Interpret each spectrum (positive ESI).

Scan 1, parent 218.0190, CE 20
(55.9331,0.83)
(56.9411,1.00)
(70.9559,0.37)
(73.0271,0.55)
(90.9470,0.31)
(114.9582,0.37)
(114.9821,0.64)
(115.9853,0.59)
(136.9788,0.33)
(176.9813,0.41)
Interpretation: Reads as inorganic or metal-containing ion. Estimated probability 0.65. Retention time: 1284 s.

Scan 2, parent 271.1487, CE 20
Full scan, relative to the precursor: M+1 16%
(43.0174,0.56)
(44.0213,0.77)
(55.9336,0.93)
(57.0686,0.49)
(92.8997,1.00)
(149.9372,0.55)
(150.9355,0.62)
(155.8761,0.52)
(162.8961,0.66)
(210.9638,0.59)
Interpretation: By mass alone: 57.0686 C4H9+, 43.0174 C2H3O+. Formula: undetermined. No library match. Retention time: 1284 s.

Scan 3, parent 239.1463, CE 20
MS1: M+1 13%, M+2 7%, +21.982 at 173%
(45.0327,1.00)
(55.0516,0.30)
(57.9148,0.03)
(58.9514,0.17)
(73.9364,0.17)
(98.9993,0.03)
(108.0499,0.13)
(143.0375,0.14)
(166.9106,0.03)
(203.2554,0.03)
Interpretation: Likely pentaethylene glycol, OCCOCCOCCOCCOCCO (C10H22O6, [M+H]+). Likely class: Organooxygen compounds. This scan alone may not settle the call. Estimated probability 0.76. Retention time: 1284 s.
Peak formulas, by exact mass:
- 45.0327: C2H5O+ (C8H18O5 lost)
Chance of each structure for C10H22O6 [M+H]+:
- pentaethylene glycol, OCCOCCOCCOCCOCCO: 0.76
- something else: 0.24

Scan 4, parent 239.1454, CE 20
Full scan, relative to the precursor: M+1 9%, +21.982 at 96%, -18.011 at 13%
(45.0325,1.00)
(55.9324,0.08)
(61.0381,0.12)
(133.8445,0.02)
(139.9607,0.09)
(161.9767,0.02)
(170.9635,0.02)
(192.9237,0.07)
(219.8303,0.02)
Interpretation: Ion C10H23O6+, likely [M+H]+ of C10H22O6; structure open. This scan alone may not settle the call. Estimated probability 0.92. Retention time: 1284 s.
Peak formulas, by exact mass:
- 45.0325: C2H5O+ (C8H18O5 lost)
Chance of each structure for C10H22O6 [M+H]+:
- pentaethylene glycol, OCCOCCOCCOCCOCCO: 0.27
- something else: 0.73

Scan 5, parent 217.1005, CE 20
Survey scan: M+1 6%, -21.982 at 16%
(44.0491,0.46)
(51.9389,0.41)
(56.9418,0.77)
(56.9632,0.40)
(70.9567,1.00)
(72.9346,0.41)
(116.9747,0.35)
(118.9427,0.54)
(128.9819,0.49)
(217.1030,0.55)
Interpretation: Reads as inorganic or metal-containing ion. This scan alone may not settle the call. Estimated probability 0.78. Retention time: 1284 s.

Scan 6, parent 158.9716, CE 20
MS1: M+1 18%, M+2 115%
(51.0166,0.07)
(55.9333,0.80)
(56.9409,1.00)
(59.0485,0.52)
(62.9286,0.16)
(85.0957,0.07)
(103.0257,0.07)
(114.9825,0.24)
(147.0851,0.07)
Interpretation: Reads as inorganic or metal-containing ion. Estimated probability 0.80. Retention time: 1284 s.

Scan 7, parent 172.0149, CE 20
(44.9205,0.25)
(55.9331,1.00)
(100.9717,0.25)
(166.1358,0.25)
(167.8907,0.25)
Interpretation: Reads as inorganic or metal-containing ion. Estimated probability 0.65. Retention time: 1284 s.

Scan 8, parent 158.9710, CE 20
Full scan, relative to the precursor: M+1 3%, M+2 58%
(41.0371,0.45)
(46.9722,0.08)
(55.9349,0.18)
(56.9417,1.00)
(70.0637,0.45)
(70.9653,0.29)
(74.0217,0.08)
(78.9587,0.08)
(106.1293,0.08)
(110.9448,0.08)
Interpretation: Reads as inorganic or metal-containing ion. Estimated probability 0.65. Retention time: 1285 s.

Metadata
Organism or sample type: Homo sapiens
Instrument: Bruker TIMS tof MS
Study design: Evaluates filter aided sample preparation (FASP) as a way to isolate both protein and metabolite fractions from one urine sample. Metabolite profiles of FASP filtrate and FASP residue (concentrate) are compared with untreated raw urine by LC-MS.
Material: urine
Extract: untreated raw urine
Sample metadata: factor: Metabolite peak Area; sample source: Urine; chromatography: Reversed phase; Bruker Intensity Solo 1.8 C18-2 (2.1 × 100 mm 1.8 μm 90 Å)
Dataset: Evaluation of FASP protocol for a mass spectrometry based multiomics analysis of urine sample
